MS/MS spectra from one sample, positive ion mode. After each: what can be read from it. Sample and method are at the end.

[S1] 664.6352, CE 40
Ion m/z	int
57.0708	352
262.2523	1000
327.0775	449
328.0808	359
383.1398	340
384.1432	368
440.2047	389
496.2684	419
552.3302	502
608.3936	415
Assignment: Fragments with one fitting formula: 57.0708 C4H9+. Observed at 821 s.

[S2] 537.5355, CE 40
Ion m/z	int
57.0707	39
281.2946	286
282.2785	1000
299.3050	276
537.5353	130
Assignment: Tentatively N-[2-(hexadecanoylamino)ethyl]hexadecanamide, CCCCCCCCCCCCCCCC(=O)NCCNC(=O)CCCCCCCCCCCCCCC or a related isomer (C34H68N2O2, [M+H]+). Confidence 0.51. Observed at 821 s.
Ranked candidates for C34H68N2O2 [M+H]+: N-[2-(hexadecanoylamino)ethyl]hexadecanamide, CCCCCCCCCCCCCCCC(=O)NCCNC(=O)CCCCCCCCCCCCCCC, p=42% | 2-hexyl-N-[2-(2-hexyldecanoylamino)ethyl]decanamide, CCCCCCCCC(CCCCCC)C(=O)NCCNC(=O)C(CCCCCC)CCCCCCCC, p=4% | something else, p=54%
Assigned peaks: 281.2946 C18H37N2+ | 282.2785 C18H36NO+ | 299.3050 C18H39N2O+ | 537.5353 C34H69N2O2+ precursor

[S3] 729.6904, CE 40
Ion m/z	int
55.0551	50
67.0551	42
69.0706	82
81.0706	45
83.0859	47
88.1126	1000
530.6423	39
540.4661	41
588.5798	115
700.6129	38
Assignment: Fragments with one fitting formula: 88.1126 C5H14N+, 69.0706 C5H9+. Observed at 822 s.

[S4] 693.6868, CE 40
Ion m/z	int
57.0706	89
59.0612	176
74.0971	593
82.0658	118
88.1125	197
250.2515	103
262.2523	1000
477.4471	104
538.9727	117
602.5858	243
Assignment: Tentatively the lipid Cer 44:2;O2 (C44H85NO3, [M+NH4]+). Confidence 0.62. Observed at 822 s.
Assigned peaks: 57.0706 C4H9+ | 59.0612 C2H7N2+ | 74.0971 C4H12N+ | 82.0658 C5H8N+ | 88.1125 C5H14N+ | 262.2523 C18H32N+

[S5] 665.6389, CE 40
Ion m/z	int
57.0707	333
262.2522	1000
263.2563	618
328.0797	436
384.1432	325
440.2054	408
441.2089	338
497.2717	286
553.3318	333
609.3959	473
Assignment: Fragments with one fitting formula: 57.0707 C4H9+. Observed at 822 s.

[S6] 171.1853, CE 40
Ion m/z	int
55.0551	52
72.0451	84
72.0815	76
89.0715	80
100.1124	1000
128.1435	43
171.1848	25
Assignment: C10H23N2+; most likely C10H22N2 as [M+H]+. No structure assigned. Confidence 0.89. Observed at 823 s.
Assigned peaks: 55.0551 C4H7+ | 72.0815 C4H10N+ | 100.1124 C6H14N+ | 128.1435 C8H18N+ | 171.1848 C10H23N2+ precursor

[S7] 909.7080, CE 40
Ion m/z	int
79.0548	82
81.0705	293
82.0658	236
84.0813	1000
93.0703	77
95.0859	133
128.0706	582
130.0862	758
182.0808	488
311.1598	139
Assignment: Fragments with one fitting formula: 95.0859 C7H11+, 93.0703 C7H9+, 84.0813 C5H10N+, 82.0658 C5H8N+, 81.0705 C6H9+, 79.0548 C6H7+. Often a marker: 84.0813 (lysine or pipecolate immonium); isomers are possible. Observed at 823 s.

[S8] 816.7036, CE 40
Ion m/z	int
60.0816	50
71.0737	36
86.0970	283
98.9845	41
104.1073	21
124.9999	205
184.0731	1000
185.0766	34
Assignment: Likely the lipid SM 42:1;O2 (C47H95N2O6P, [M+H]+). What was isolated is the M+1 isotope of that ion. Confidence 0.86. The spectrum may be mixed. Observed at 825 s.

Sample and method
Organism or sample type: Mus musculus
Instrument: Thermo Q Exactive Plus Orbitrap
This injection: time: 2 weeks post-surgery; material: heart; method: positive ion mode, reversed phase C18; genotype: Fgf21 floxed control (wild type); treatment: sham surgery (control); chromatography: Reversed phase; ACQUITY UPLC CSH C18 (100 x 2.1mm,1.7um)
Project: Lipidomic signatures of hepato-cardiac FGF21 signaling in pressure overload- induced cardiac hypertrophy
